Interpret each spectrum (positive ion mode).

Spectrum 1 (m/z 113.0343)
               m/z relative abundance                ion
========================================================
            67.054                  3
            69.034                  3
            69.045                  5 C3H5N2+ (loss of CO2)
            70.029                 30 C3H4NO+ (loss of HNCO)
            70.065                  4
            71.049                  3
            71.061                  1
            71.940                 14
            76.998                  1
            89.951                  2
            90.948                  2
            95.024                  2 C4H3N2O+ (loss of H2O)
            95.049                  1
            96.008                 17 C4H2NO2+ (loss of NH3)
            96.081                  7
            99.006                  2
           113.034                100 C4H5N2O2+ precursor
Interpretation: [M+H]+ of C4H4N2O2; best candidate, uncertain: Uracil, O=c1cc[nH]c(=O)[nH]1. Observed at 11.2 min.
Ranked candidates for C4H4N2O2 [M+H]+: Uracil, O=c1cc[nH]c(=O)[nH]1 63%; none of these 37%

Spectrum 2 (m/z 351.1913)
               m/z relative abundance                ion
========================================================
           126.091                  2
           136.076                  5         C8H10NO+
           138.091                  9         C8H12NO+
           148.075                 31         C9H10NO+
           152.070                  2
           166.086                100        C9H12NO2+
           194.081                  9       C10H12NO3+
           208.096                  3
           226.107                  9       C11H16NO4+
           231.149                 14       C14H19N2O+
           259.143                  2
           273.159                 36 C16H21N2O2+ (loss of C2H6O3)
           291.169                 27 C16H23N2O3+ (loss of C2H4O2)
           301.154                 11 C17H21N2O3+ (loss of CH6O2)
           319.165                  9 C17H23N2O4+ (loss of CH4O)
Interpretation: Best ion formula, uncertain: C18H27N2O5+. Observed at 11.2 min.

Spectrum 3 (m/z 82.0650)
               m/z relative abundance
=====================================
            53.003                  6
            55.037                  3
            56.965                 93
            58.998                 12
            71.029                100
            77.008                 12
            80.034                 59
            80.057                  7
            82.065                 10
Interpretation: Composition C5H8N+; not identified further. Another ion of the same compound would help confirm this. Much of the strong signal is not assigned to this ion. Observed at 11.2 min.

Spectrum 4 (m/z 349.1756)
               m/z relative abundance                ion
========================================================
           135.011                  3
           148.075                  9         C9H10NO+
           164.070                  4
           192.065                  3
           224.091                100       C11H14NO4+
           273.159                 11 C16H21N2O2+ (loss of C2H4O3)
           277.218                  3
           285.185                  4
           289.154                 25 C16H21N2O3+ (loss of C2H4O2)
           313.178                  4
           331.126                  5
Interpretation: Best ion formula, uncertain: C18H25N2O5+. A better scan would help confirm this. Observed at 11.2 min.

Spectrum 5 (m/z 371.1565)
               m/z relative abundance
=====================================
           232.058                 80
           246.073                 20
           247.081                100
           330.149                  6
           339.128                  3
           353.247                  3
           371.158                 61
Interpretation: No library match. No confident formula. Observed at 11.2 min.

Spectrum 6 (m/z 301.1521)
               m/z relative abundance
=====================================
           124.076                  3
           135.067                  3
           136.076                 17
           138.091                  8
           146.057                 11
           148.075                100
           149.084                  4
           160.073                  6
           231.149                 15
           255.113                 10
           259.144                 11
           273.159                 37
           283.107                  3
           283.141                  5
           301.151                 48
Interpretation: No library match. No confident formula. Small ions: 138.091 C8H12NO+, 136.076 C8H10NO+. Observed at 11.2 min.

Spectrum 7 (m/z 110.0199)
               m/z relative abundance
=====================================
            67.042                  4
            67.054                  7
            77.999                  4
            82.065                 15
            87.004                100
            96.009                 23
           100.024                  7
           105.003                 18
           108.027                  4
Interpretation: Likely magnesium adduct ion: MgC2H4N3O+. A better scan would help confirm this. Observed at 11.2 min.

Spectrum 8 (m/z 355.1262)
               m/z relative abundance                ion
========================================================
            92.081                  6
           137.060                  8          C8H9O2+
           181.827                  3
           219.064                 10        C12H11O4+
           231.166                  2
           279.110                 29 C15H16N2NaO2+ (loss of C2H4O3)
           297.120                  4
           311.116                  4
           323.099                100 C16H16N2NaO4+ (loss of CH4O)
           327.122                  9
           337.108                  2
           355.125                 56 C17H20N2NaO5+ precursor
Interpretation: Best ion formula, uncertain: C17H20N2NaO5+. Observed at 11.3 min.

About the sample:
Species: Homo sapiens
Treatment: omnivore diet
Extract: lyophilized
Material: stool
Method: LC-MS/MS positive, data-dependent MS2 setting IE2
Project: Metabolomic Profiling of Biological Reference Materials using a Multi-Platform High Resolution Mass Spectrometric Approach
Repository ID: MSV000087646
